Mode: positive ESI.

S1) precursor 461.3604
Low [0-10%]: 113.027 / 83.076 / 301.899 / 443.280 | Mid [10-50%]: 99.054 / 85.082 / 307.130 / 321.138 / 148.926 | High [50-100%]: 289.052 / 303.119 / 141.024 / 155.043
Tentative composition C29H49O4+. This scan alone may not settle the call. Much of the strong signal is not assigned to this ion. tR 988 s.

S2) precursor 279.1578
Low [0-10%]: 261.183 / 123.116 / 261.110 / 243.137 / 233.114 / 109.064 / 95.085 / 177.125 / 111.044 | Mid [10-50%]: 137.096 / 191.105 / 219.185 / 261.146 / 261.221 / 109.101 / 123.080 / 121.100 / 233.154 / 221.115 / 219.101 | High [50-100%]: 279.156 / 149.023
C16H23O4+; most likely C16H22O4 as [M+H]+. No structure assigned. Estimated probability 1.00. tR 991 s.
Candidates for C16H22O4 [M+H]+, with the chance of each: 16% Dibutyl phthalate, CCCCOC(=O)c1ccccc1C(=O)OCCCC | 4% Octyl hydrogen phthalate, CCCCCCCCOC(=O)c1ccccc1C(=O)O | 3% bis(prop-1-ynyl) decanedioate, CC#COC(=O)CCCCCCCCC(=O)OC#CC | 77% not listed
Assigned peaks: m/z 279.156 precursor | m/z 243.137 C16H19O2+ (loss of 2 H2O) | m/z 233.154 C15H21O2+ (loss of CH2O2) | m/z 219.101 C13H15O3+ (loss of C3H8O) | m/z 191.105 C12H15O2+ (loss of C4H8O2) | m/z 149.023 C8H5O3+ (loss of C8H18O) | m/z 137.096 C9H13O+ (loss of C7H10O3) | m/z 123.116 C9H15+ (loss of C7H8O4) | m/z 123.080 C8H11O+ (loss of C8H12O3) | m/z 121.100 C9H13+ (loss of C7H10O4) | m/z 111.044 C6H7O2+ (loss of C10H16O2) | m/z 109.101 C8H13+ (loss of C8H10O4) | m/z 109.064 C7H9O+ (loss of C9H14O3) | m/z 95.085 C7H11+ (loss of C9H12O4)

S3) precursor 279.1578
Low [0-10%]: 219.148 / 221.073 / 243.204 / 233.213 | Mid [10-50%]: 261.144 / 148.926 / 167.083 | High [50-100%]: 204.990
Ion formula C16H23O4+; adduct and structure open. This scan alone may not settle the call. Much of the strong signal is not assigned to this ion. tR 992 s.

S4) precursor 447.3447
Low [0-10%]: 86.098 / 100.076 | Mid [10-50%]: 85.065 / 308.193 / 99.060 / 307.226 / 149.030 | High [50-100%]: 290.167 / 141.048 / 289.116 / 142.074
Tentative composition C28H47O4+. This scan alone may not settle the call. Much of the strong signal is not assigned to this ion. tR 994 s.

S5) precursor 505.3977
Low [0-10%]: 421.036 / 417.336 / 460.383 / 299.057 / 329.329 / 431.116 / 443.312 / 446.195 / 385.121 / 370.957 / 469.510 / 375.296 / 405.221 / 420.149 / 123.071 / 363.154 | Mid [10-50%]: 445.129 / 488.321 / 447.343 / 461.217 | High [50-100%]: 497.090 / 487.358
Tentative composition C30H53N2O4+. This scan alone may not settle the call. Much of the strong signal is not assigned to this ion. tR 996 s.

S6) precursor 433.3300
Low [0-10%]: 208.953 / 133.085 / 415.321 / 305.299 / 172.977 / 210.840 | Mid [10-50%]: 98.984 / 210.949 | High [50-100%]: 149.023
Tentative composition C27H45O4+. Estimated probability 0.58. tR 996 s.
Candidates for C27H44O4 [M+H]+, with the chance of each: 16% 2-O-decyl 1-O-nonyl benzene-1,2-dicarboxylate, CCCCCCCCCCOC(=O)c1ccccc1C(=O)OCCCCCCCCC | 84% not listed
Assigned peaks: m/z 415.321 C27H43O3+ (loss of H2O) | m/z 149.023 C8H5O3+

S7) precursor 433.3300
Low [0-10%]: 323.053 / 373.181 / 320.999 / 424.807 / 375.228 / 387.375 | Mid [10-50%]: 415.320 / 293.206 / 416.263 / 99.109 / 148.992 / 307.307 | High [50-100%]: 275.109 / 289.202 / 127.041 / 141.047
Tentative composition C27H45O4+. The call may need more than this one scan. Much of the strong signal is not assigned to this ion. tR 997 s.

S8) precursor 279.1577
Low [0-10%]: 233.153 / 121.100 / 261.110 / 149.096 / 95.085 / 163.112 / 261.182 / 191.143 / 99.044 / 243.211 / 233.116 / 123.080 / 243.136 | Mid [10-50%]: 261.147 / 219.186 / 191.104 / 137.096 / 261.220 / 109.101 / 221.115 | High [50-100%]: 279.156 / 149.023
C16H23O4+; most likely C16H22O4 as [M+H]+. No structure assigned. Estimated probability 1.00. tR 1001 s.
Candidates for C16H22O4 [M+H]+, with the chance of each: 16% Dibutyl phthalate, CCCCOC(=O)c1ccccc1C(=O)OCCCC | 4% Octyl hydrogen phthalate, CCCCCCCCOC(=O)c1ccccc1C(=O)O | 3% bis(prop-1-ynyl) decanedioate, CC#COC(=O)CCCCCCCCC(=O)OC#CC | 77% not listed
Assigned peaks: m/z 261.147 C16H21O3+ (loss of H2O) | m/z 233.153 C15H21O2+ (loss of CH2O2) | m/z 233.116 C14H17O3+ (loss of C2H6O) | m/z 191.143 C13H19O+ (loss of C3H4O3) | m/z 163.112 C11H15O+ (loss of C5H8O3) | m/z 149.096 C10H13O+ (loss of C6H10O3) | m/z 149.023 C8H5O3+ (loss of C8H18O) | m/z 137.096 C9H13O+ (loss of C7H10O3) | m/z 123.080 C8H11O+ (loss of C8H12O3) | m/z 121.100 C9H13+ (loss of C7H10O4) | m/z 109.101 C8H13+ (loss of C8H10O4) | m/z 99.044 C5H7O2+ (loss of C11H16O2) | m/z 95.085 C7H11+ (loss of C9H12O4)

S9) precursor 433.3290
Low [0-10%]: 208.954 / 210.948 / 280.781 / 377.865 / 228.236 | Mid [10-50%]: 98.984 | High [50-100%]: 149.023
Tentative composition C27H45O4+. Estimated probability 0.58. tR 1007 s.
Candidates for C27H44O4 [M+H]+, with the chance of each: 16% 2-O-decyl 1-O-nonyl benzene-1,2-dicarboxylate, CCCCCCCCCCOC(=O)c1ccccc1C(=O)OCCCCCCCCC | 84% not listed
Assigned peaks: m/z 149.023 C8H5O3+

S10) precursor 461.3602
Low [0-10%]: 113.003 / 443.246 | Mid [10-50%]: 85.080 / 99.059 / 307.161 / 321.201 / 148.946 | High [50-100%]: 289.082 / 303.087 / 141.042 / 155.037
Tentative composition C29H49O4+. This scan alone may not settle the call. Much of the strong signal is not assigned to this ion. tR 1010 s.

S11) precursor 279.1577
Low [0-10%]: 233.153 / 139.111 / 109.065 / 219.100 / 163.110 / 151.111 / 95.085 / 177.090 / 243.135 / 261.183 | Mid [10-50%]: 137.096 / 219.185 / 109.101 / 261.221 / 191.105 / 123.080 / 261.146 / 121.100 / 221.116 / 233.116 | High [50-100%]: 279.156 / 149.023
C16H23O4+; most likely C16H22O4 as [M+H]+. No structure assigned. Estimated probability 0.84. tR 1012 s.
Candidates for C16H22O4 [M+H]+, with the chance of each: 16% Dibutyl phthalate, CCCCOC(=O)c1ccccc1C(=O)OCCCC | 7% bis(prop-1-ynyl) decanedioate, CC#COC(=O)CCCCCCCCC(=O)OC#CC | 4% bis(but-2-ynyl) octanedioate, CC#CCOC(=O)CCCCCCC(=O)OCC#CC | 73% not listed
Assigned peaks: m/z 279.156 precursor | m/z 233.153 C15H21O2+ (loss of CH2O2) | m/z 233.116 C14H17O3+ (loss of C2H6O) | m/z 221.116 C13H17O3+ (loss of C3H6O) | m/z 219.100 C13H15O3+ (loss of C3H8O) | m/z 177.090 C11H13O2+ (loss of C5H10O2) | m/z 151.111 C10H15O+ (loss of C6H8O3) | m/z 149.023 C8H5O3+ (loss of C8H18O) | m/z 139.111 C9H15O+ (loss of C7H8O3) | m/z 137.096 C9H13O+ (loss of C7H10O3) | m/z 123.080 C8H11O+ (loss of C8H12O3) | m/z 121.100 C9H13+ (loss of C7H10O4) | m/z 109.101 C8H13+ (loss of C8H10O4) | m/z 109.065 C7H9O+ (loss of C9H14O3) | m/z 95.085 C7H11+ (loss of C9H12O4)

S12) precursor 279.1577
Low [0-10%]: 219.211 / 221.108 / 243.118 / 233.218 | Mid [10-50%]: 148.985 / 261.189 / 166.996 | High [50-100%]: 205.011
Ion formula C16H23O4+; adduct and structure open. This scan alone may not settle the call. Much of the strong signal is not assigned to this ion. tR 1013 s.

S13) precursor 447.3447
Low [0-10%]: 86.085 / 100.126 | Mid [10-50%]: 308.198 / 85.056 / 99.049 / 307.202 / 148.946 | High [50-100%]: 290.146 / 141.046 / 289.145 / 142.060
Tentative composition C28H47O4+. This scan alone may not settle the call. Much of the strong signal is not assigned to this ion. tR 1016 s.

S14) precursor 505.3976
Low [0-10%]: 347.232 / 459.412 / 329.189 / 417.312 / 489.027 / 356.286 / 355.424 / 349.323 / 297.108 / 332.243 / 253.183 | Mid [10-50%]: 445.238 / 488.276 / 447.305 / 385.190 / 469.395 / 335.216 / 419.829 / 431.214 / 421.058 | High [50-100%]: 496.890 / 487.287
Tentative composition C30H53N2O4+. This scan alone may not settle the call. Much of the strong signal is not assigned to this ion. tR 1017 s.

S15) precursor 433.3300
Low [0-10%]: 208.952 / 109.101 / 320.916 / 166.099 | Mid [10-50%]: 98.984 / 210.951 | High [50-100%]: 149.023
Tentative composition C27H45O4+. Estimated probability 0.58. tR 1018 s.
Candidates for C27H44O4 [M+H]+, with the chance of each: 16% 2-O-decyl 1-O-nonyl benzene-1,2-dicarboxylate, CCCCCCCCCCOC(=O)c1ccccc1C(=O)OCCCCCCCCC | 84% not listed
Assigned peaks: m/z 149.023 C8H5O3+ | m/z 109.101 C8H13+

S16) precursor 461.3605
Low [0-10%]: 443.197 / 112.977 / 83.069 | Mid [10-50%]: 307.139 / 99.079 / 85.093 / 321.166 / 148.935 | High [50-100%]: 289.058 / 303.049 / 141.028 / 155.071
Tentative composition C29H49O4+. This scan alone may not settle the call. Much of the strong signal is not assigned to this ion. tR 1021 s.

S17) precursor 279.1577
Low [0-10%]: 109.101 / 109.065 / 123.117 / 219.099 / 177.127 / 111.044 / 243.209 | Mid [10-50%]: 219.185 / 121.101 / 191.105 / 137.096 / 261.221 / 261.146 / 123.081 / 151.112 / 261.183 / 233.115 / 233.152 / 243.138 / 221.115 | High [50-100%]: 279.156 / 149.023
C16H23O4+; most likely C16H22O4 as [M+H]+. No structure assigned. Estimated probability 1.00. tR 1023 s.
Candidates for C16H22O4 [M+H]+, with the chance of each: 16% Dibutyl phthalate, CCCCOC(=O)c1ccccc1C(=O)OCCCC | 4% Octyl hydrogen phthalate, CCCCCCCCOC(=O)c1ccccc1C(=O)O | 4% bis(prop-1-ynyl) decanedioate, CC#COC(=O)CCCCCCCCC(=O)OC#CC | 76% not listed
Assigned peaks: m/z 279.156 precursor | m/z 243.138 C16H19O2+ (loss of 2 H2O) | m/z 233.152 C15H21O2+ (loss of CH2O2) | m/z 177.127 C12H17O+ (loss of C4H6O3) | m/z 151.112 C10H15O+ (loss of C6H8O3) | m/z 149.023 C8H5O3+ (loss of C8H18O) | m/z 137.096 C9H13O+ (loss of C7H10O3) | m/z 123.117 C9H15+ (loss of C7H8O4) | m/z 123.081 C8H11O+ (loss of C8H12O3) | m/z 121.101 C9H13+ (loss of C7H10O4) | m/z 111.044 C6H7O2+ (loss of C10H16O2) | m/z 109.101 C8H13+ (loss of C8H10O4) | m/z 109.065 C7H9O+ (loss of C9H14O3)

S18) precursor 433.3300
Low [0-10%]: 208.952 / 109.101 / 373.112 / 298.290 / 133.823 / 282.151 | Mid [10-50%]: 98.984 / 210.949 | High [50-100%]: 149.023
Tentative composition C27H45O4+. Estimated probability 0.58. tR 1029 s.
Candidates for C27H44O4 [M+H]+, with the chance of each: 16% 2-O-decyl 1-O-nonyl benzene-1,2-dicarboxylate, CCCCCCCCCCOC(=O)c1ccccc1C(=O)OCCCCCCCCC | 84% not listed
Assigned peaks: m/z 149.023 C8H5O3+ | m/z 109.101 C8H13+

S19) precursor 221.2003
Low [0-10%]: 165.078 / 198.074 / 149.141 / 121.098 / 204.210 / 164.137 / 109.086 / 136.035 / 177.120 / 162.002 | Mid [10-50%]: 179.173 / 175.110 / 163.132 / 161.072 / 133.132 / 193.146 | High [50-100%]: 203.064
Formula: undetermined. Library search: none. tR 1034 s.

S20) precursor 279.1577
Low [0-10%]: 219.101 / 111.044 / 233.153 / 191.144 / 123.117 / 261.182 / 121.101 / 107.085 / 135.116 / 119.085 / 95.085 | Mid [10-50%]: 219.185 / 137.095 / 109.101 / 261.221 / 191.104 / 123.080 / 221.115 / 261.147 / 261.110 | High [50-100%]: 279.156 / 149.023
C16H23O4+; most likely C16H22O4 as [M+H]+. No structure assigned. Estimated probability 0.85. tR 1034 s.
Candidates for C16H22O4 [M+H]+, with the chance of each: 14% Dibutyl phthalate, CCCCOC(=O)c1ccccc1C(=O)OCCCC | 3% Octyl hydrogen phthalate, CCCCCCCCOC(=O)c1ccccc1C(=O)O | 3% bis(prop-1-ynyl) decanedioate, CC#COC(=O)CCCCCCCCC(=O)OC#CC | 80% not listed
Assigned peaks: m/z 279.156 precursor | m/z 261.147 C16H21O3+ (loss of H2O) | m/z 233.153 C15H21O2+ (loss of CH2O2) | m/z 219.101 C13H15O3+ (loss of C3H8O) | m/z 191.144 C13H19O+ (loss of C3H4O3) | m/z 149.023 C8H5O3+ (loss of C8H18O) | m/z 137.095 C9H13O+ (loss of C7H10O3) | m/z 135.116 C10H15+ (loss of C6H8O4) | m/z 123.117 C9H15+ (loss of C7H8O4) | m/z 123.080 C8H11O+ (loss of C8H12O3) | m/z 121.101 C9H13+ (loss of C7H10O4) | m/z 119.085 C9H11+ (loss of C7H12O4) | m/z 111.044 C6H7O2+ (loss of C10H16O2) | m/z 109.101 C8H13+ (loss of C8H10O4) | m/z 107.085 C8H11+ (loss of C8H12O4) | m/z 95.085 C7H11+ (loss of C9H12O4)

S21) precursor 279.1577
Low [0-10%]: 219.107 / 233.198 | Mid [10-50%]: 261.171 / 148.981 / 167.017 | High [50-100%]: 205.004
Ion formula C16H23O4+; adduct and structure open. This scan alone may not settle the call. Much of the strong signal is not assigned to this ion. tR 1035 s.

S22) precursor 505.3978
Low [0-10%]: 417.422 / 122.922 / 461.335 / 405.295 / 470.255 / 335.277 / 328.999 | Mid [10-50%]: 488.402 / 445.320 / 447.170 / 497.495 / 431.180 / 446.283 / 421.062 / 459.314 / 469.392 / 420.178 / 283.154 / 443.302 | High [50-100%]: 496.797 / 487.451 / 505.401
Tentative composition C30H53N2O4+. This scan alone may not settle the call. Much of the strong signal is not assigned to this ion. tR 1043 s.

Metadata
MS platform: LTQ Velos ETD
Study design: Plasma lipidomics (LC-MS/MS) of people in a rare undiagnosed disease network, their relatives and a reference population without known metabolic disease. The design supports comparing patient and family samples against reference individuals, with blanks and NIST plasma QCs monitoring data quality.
Method: LC-MS/MS lipidomics positive mode
Run type: blank
Dataset: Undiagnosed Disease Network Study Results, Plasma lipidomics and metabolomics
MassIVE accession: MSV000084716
